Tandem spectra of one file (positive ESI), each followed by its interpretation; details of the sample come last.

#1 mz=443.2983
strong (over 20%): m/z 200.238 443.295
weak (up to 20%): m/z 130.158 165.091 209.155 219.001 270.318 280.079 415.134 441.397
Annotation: Small ions: 130.158 C8H20N+. Formula: undetermined. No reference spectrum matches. tR 583 s.

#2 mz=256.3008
strong (over 20%): m/z 144.176 [C9H22N+] 256.300 [precursor]
weak (up to 20%): m/z 145.179 148.084 168.088 171.135 185.210 186.221 [C12H28N+] 200.236 [C13H30N+] 211.047
Annotation: Ion formula probably C17H38N+. Estimated probability 0.78. tR 589 s.

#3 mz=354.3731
strong (over 20%): m/z 284.295 [C18H38NO+] 354.373 [precursor]
weak (up to 20%): m/z 83.082 86.060 [C4H8NO+] 102.093 [C5H12NO+] 144.138 [C8H18NO+] 149.089 172.176 215.016 285.298
Annotation: Likely formula C23H47NO ([M+H]+, ion C23H48NO+). Estimated probability 0.75. tR 591 s.
Structure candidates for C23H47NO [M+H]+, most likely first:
amylamine-C18:0, CCCCCCCCCCCCCCCCCC(=O)NCCCCC 0.06
N-(3-methylbutyl)octadecanamide, CCCCCCCCCCCCCCCCCC(=O)NCCC(C)C 0.05
none of these 0.89

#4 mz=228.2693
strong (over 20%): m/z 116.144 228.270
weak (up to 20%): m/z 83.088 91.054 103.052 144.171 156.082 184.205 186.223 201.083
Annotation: Ion formula probably C15H34N+. tR 594 s.

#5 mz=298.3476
strong (over 20%): m/z 186.222 [C12H28N+] 298.348 [precursor]
weak (up to 20%): m/z 102.127 [C6H16N+] 107.087 130.159 [C8H20N+] 184.206 [C12H26N+] 185.209 187.226 200.233 214.251 [C14H32N+]
Annotation: Ion formula probably C20H44N+. A better scan would help confirm this. Estimated probability 0.67. tR 595 s.

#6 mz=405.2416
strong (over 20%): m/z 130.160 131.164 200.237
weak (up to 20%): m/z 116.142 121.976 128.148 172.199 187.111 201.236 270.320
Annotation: Small ions: 130.160 C8H20N+, 116.142 C7H18N+. Formula: undetermined. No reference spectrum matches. tR 600 s.

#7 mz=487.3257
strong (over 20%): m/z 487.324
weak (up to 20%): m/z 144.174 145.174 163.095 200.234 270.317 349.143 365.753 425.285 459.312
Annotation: Small ions: 144.174 C9H22N+. Formula: undetermined. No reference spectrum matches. tR 603 s.

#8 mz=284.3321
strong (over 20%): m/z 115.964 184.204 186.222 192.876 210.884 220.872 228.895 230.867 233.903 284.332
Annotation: Ion formula probably C19H42N+. A better scan would help confirm this. Much of the strong signal is not assigned to this ion. tR 612 s.

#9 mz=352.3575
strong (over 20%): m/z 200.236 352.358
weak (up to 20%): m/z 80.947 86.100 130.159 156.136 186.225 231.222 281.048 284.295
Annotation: Mass differences fit C5H8 to 284.295. Small ions: 130.159 C8H20N+. Formula: undetermined. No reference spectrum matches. tR 613 s.

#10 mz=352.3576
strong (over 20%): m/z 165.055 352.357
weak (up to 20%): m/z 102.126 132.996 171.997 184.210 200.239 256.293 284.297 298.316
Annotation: Mass differences fit C5H8 to 284.297. Small ions: 102.126 C6H16N+. Formula: undetermined. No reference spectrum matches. tR 618 s.

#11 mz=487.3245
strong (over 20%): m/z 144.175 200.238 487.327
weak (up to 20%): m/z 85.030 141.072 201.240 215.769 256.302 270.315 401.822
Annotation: Small ions: 144.175 C9H22N+. Formula: undetermined. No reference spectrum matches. tR 620 s.

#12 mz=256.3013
strong (over 20%): m/z 144.176 [C9H22N+] 256.301 [precursor]
weak (up to 20%): m/z 142.161 145.180 172.212 186.222 [C12H28N+] 187.229 196.109 200.236 [C13H30N+] 240.144
Annotation: Ion formula probably C17H38N+. Estimated probability 0.61. tR 620 s.

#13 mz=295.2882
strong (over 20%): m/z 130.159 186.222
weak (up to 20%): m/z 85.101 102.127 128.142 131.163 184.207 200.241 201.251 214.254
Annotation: Small ions: 130.159 C8H20N+, 102.127 C6H16N+. Formula: undetermined. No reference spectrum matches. tR 621 s.

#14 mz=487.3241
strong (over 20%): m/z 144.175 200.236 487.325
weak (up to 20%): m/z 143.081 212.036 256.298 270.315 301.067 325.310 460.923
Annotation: Small ions: 144.175 C9H22N+. Formula: undetermined. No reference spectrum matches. tR 623 s.

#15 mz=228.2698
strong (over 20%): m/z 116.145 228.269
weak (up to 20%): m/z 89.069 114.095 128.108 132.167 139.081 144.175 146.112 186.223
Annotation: Ion formula probably C15H34N+. tR 624 s.

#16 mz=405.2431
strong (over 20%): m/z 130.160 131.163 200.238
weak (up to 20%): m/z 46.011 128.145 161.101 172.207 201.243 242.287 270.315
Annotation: Small ions: 172.207 C11H26N+, 130.160 C8H20N+, 128.145 C8H18N+. Formula: undetermined. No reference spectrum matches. tR 632 s.

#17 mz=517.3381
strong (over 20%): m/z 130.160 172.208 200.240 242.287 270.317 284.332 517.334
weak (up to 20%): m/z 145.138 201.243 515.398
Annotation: Small ions: 172.208 C11H26N+, 130.160 C8H20N+. Formula: undetermined. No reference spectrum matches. tR 633 s.

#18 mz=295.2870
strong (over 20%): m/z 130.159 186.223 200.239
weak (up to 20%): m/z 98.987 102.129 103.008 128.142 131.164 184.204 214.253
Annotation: Small ions: 130.159 C8H20N+, 128.142 C8H18N+, 102.129 C6H16N+. Formula candidates: C17H35N4+ (60% of fragment height). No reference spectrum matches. tR 635 s.

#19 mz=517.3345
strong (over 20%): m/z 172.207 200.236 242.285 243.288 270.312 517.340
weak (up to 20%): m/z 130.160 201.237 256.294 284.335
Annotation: Small ions: 172.207 C11H26N+, 130.160 C8H20N+. Formula: undetermined. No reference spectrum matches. tR 638 s.

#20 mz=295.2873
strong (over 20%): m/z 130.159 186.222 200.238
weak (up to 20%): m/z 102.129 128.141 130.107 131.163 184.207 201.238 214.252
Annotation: Small ions: 130.159 C8H20N+, 102.129 C6H16N+. Formula candidates: C17H35N4+ (56% of fragment height). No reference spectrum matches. tR 639 s.

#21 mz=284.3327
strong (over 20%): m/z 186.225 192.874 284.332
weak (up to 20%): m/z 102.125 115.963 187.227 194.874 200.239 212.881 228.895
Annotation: Ion formula probably C19H42N+. A better scan would help confirm this. Much of the strong signal is not assigned to this ion. tR 644 s.

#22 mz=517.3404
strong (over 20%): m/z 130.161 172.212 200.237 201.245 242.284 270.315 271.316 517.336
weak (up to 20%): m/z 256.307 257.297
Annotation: Small ions: 130.161 C8H20N+. Formula: undetermined. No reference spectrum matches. tR 645 s.

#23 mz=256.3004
strong (over 20%): m/z 144.176 [C9H22N+] 256.300 [precursor]
weak (up to 20%): m/z 84.103 102.128 [C6H16N+] 116.144 [C7H18N+] 116.972 170.202 184.201 186.223 [C12H28N+] 200.235 [C13H30N+]
Annotation: Ion formula probably C17H38N+. Class: Organonitrogen compounds. Estimated probability 0.86. tR 654 s.

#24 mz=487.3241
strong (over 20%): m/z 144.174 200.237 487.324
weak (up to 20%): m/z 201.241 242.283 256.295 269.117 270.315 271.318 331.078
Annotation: Small ions: 144.174 C9H22N+. Formula: undetermined. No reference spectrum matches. tR 654 s.

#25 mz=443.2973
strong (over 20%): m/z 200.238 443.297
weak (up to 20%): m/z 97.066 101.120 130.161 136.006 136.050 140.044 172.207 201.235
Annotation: Small ions: 172.207 C11H26N+, 140.044 C5H6N3O2+. Formula: undetermined. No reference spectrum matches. tR 654 s.

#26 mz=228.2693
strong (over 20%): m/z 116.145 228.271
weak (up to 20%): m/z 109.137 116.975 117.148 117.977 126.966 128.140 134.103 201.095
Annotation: Ion formula probably C15H34N+. tR 657 s.

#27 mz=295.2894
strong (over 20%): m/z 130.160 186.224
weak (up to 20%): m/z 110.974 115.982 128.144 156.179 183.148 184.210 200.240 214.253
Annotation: Small ions: 130.160 C8H20N+, 128.144 C8H18N+. Formula: undetermined. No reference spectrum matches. tR 671 s.

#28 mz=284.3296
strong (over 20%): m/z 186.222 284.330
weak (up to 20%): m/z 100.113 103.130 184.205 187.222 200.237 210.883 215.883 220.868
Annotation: Small ions: 100.113 C6H14N+. Formula candidates: C19H42N+ (35% of fragment height). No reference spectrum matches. tR 675 s.

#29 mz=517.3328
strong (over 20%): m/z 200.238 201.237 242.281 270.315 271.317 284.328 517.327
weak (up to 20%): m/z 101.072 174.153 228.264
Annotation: Small ions: 101.072 C4H9N2O+. Formula: undetermined. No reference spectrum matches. tR 675 s.

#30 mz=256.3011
strong (over 20%): m/z 144.176 [C9H22N+] 256.300 [precursor]
weak (up to 20%): m/z 85.109 142.159 [C9H20N+] 145.179 186.223 [C12H28N+] 187.233 189.841 200.239 [C13H30N+] 254.124
Annotation: Ion formula probably C17H38N+. Class: Organonitrogen compounds. Estimated probability 0.76. tR 684 s.

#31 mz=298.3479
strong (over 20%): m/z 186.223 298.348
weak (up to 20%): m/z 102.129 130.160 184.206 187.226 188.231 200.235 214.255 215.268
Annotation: Formula candidates: C20H44N+ (49% of fragment height). If right, neutral C20H43N, [M+H]+. Under C20H44N+: fragment formulas: 214.255 C14H32N+, 186.223 C12H28N+, 184.206 C12H26N+, 102.129 C6H16N+. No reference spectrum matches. tR 691 s.

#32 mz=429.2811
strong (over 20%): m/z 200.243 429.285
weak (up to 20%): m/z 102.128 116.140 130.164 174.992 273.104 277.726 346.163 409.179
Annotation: Small ions: 102.128 C6H16N+. Formula: undetermined. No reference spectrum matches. tR 692 s.

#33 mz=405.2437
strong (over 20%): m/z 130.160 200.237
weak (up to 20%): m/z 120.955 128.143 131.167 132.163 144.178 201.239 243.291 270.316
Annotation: Small ions: 130.160 C8H20N+, 128.143 C8H18N+. Formula: undetermined. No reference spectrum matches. tR 694 s.

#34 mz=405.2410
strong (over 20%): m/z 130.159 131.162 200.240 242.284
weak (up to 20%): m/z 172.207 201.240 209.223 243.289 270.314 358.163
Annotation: Small ions: 172.207 C11H26N+, 130.159 C8H20N+. Formula: undetermined. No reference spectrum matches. tR 695 s.

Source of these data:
Source given for the study: environmental samples
MS platform: maXis
Preparation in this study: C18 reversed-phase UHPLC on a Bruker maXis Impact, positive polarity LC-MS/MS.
Material: bacterial isolate
Setting: cave
Study: Cave Bacteria Metabolic Profiling
